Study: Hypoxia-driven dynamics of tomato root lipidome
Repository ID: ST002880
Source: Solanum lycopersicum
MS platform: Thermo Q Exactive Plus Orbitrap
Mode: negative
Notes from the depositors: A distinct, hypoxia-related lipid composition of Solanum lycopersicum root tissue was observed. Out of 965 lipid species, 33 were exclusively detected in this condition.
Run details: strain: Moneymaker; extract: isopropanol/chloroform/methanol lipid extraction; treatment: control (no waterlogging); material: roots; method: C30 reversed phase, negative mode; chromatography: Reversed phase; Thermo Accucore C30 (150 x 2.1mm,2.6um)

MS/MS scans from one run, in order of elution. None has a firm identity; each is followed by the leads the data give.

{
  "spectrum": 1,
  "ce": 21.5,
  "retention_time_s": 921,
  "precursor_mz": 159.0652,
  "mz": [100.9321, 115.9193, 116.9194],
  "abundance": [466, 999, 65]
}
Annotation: Reads as inorganic or metal-containing ion. The spectrum may be mixed.

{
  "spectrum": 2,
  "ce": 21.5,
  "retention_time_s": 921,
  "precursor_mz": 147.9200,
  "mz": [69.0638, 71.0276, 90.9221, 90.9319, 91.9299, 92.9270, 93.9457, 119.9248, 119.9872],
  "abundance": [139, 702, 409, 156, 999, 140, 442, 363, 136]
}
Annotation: Reads as inorganic or metal-containing ion.

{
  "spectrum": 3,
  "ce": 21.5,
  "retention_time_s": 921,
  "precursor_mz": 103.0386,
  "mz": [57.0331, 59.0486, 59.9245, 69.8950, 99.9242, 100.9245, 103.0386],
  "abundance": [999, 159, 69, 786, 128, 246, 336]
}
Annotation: Mass differences fit CO2 to 59.0486, CH2O2 to 57.0331. No confident formula. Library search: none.

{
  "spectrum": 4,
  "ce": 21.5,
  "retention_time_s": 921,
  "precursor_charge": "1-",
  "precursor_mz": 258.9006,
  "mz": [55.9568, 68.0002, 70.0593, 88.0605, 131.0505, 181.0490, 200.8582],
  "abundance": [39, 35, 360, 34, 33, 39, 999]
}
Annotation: Reads as inorganic or metal-containing ion. This scan alone may not settle the call.

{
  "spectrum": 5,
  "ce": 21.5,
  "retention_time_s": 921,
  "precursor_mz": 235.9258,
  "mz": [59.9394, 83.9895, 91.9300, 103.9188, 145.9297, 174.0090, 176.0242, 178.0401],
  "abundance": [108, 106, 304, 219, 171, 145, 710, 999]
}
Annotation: Reads as inorganic or metal-containing ion. This scan alone may not settle the call. The spectrum may be mixed.

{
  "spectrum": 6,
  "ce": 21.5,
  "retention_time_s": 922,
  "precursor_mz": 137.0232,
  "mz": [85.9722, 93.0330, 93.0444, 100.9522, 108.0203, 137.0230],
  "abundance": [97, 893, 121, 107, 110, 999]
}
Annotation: Mass differences fit CO2 to 93.0330. No confident formula. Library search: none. The spectrum may be mixed.

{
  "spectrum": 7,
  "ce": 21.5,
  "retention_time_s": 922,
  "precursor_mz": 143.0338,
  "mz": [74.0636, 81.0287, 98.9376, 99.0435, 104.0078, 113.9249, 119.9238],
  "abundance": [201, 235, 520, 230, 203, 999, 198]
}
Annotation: Reads as inorganic or metal-containing ion. This scan alone may not settle the call. The spectrum may be mixed.

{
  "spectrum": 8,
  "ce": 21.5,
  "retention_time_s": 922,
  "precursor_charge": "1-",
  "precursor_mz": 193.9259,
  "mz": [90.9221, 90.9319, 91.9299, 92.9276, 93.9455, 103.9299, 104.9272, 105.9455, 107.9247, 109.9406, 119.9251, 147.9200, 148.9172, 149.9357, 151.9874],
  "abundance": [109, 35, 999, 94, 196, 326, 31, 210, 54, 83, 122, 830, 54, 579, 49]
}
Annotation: Reads as inorganic or metal-containing ion.

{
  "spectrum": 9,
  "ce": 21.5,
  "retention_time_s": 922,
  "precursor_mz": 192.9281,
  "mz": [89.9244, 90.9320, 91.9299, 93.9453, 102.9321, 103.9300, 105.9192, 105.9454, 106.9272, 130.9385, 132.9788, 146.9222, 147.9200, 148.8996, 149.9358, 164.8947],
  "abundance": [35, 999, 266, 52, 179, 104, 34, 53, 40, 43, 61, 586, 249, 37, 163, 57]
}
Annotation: Reads as inorganic or metal-containing ion.

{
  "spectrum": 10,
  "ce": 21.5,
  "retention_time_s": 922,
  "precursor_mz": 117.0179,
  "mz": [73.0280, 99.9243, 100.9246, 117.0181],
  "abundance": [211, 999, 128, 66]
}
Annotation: Reads as inorganic or metal-containing ion. The spectrum may be mixed.

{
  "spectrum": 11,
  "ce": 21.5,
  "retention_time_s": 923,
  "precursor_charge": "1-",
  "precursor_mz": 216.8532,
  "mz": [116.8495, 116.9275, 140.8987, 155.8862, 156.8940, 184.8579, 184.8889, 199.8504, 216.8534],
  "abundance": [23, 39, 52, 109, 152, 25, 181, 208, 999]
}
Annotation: Reads as inorganic or metal-containing ion.

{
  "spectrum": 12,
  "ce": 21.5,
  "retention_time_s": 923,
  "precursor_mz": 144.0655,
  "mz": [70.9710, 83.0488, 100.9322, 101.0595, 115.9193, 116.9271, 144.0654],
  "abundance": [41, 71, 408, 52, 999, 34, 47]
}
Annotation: Reads as inorganic or metal-containing ion.

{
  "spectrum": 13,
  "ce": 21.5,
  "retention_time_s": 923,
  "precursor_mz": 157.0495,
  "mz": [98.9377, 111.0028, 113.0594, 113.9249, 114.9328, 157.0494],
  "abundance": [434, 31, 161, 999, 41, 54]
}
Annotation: Reads as inorganic or metal-containing ion. The spectrum may be mixed.

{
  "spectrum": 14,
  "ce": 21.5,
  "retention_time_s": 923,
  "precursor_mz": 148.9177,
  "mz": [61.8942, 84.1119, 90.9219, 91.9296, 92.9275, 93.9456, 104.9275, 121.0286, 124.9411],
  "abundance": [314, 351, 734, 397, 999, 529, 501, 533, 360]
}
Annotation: Reads as inorganic or metal-containing ion. The spectrum may be mixed.

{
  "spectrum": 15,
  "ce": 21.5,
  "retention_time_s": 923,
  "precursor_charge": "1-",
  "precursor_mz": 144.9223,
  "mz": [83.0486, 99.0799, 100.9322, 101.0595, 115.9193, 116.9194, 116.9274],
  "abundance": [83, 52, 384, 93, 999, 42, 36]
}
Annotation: Reads as inorganic or metal-containing ion.

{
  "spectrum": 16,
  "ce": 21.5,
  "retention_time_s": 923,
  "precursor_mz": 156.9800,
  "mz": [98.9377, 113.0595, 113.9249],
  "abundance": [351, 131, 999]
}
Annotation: Reads as inorganic or metal-containing ion.

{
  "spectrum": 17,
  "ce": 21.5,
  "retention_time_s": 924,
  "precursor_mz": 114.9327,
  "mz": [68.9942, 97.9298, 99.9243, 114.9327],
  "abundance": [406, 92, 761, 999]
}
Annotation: Reads as inorganic or metal-containing ion. This scan alone may not settle the call. The spectrum may be mixed.

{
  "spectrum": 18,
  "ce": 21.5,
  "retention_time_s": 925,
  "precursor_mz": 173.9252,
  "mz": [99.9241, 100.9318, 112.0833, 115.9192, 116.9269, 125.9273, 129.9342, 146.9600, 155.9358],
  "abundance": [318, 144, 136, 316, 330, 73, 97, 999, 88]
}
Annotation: Reads as inorganic or metal-containing ion.

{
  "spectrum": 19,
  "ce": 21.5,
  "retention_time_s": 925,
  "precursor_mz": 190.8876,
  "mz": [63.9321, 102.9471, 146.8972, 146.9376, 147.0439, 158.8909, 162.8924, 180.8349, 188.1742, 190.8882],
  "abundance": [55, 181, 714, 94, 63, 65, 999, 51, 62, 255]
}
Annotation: Reads as inorganic or metal-containing ion. The spectrum may be mixed.

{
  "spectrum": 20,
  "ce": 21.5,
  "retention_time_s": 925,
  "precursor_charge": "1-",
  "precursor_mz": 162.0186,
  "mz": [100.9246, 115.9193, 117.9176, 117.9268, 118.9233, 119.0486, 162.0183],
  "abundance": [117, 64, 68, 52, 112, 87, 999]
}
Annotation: Reads as inorganic or metal-containing ion.

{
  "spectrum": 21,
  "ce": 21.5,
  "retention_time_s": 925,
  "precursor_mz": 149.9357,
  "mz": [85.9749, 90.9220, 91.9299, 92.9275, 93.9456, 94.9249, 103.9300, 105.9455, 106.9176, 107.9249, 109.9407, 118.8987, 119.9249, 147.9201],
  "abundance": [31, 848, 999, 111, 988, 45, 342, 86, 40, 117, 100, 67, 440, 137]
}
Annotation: Reads as inorganic or metal-containing ion.

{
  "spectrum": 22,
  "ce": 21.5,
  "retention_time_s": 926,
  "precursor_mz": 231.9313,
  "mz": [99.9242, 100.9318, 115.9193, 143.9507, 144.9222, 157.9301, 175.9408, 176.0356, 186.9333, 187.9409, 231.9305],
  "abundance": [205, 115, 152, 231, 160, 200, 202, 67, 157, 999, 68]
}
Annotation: Reads as inorganic or metal-containing ion.
